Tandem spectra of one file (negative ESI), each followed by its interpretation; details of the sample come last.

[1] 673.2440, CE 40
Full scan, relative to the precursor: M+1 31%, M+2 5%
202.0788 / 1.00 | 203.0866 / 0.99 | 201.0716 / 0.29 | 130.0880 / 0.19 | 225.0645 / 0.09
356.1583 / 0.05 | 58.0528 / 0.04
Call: Formula candidates: C33H41N2O11S- (69% of fragment height). Top candidate: [M-H]- of C33H42N2O11S. Observed at 2.5 min.

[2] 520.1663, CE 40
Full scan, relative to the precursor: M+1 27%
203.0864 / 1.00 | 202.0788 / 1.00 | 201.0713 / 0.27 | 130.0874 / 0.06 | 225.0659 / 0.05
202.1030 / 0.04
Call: Fragments with one fitting formula: 130.0874 C6H12NO2-. Observed at 2.6 min.

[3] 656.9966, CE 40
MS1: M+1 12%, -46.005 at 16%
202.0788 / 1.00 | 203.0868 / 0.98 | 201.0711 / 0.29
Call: Formula candidates: C22H13N2O22- (74% of fragment height). Observed at 2.7 min.

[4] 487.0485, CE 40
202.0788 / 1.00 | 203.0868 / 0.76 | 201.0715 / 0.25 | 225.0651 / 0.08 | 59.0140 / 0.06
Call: Fragments with one fitting formula: 59.0140 C2H3O2-. Formula candidates: C18H19N2O10S2- (89% of fragment height). Top candidate: [M-H]- of C18H20N2O10S2. The spectrum may be mixed. Observed at 2.6 min.

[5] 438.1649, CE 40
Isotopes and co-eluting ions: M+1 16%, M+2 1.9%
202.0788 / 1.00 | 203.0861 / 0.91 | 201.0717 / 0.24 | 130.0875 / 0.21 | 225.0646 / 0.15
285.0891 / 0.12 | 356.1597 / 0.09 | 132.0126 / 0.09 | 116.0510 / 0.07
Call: Fragments with one fitting formula: 130.0875 C6H12NO2-, 116.0510 C8H6N-. Observed at 2.5 min.

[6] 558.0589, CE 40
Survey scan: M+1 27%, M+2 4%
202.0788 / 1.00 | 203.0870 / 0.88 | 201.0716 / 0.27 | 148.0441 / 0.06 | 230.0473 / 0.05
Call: Formula candidates: C18H24NO15S2- (73% of fragment height). Observed at 2.7 min.

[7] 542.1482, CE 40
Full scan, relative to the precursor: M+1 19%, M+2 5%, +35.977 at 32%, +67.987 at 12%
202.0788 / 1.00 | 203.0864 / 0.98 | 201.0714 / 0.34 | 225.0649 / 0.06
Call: Formula candidates: C19H32N3O11S2- (92% of fragment height). Observed at 2.6 min.

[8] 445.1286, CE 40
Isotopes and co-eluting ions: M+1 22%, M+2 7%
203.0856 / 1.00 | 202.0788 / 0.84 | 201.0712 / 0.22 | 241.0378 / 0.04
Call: Formula candidates: C18H25N2O9S- (92% of fragment height). Top candidate: [M-H]- of C18H26N2O9S. Observed at 2.6 min.

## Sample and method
Instrument: Thermo Orbitrap Exploris 120
Preparation in this study: Cells extracted with cold 80% methanol, sonicated, dried and reconstituted. HILIC (Z-HILIC) LC with Orbitrap Exploris 120, negative ESI, full scan m/z 70-1050 at 120000 resolution, data-dependent MS2.
Run type: pooled QC
Sample metadata: material: Tumor cells; chromatography: HILIC; Atlantis Premier BEH Z-HILIC Column (2.1 × 100 mm, 1.7 μm)
Title: Metabolic Flux Analysis of Glycolysis and the Pentose Phosphate Pathway Using U-¹³C-Glucose Stable Isotope Tracing in Wild-type and sgTIGAR HT-29 Cl.16E Cells
Accession: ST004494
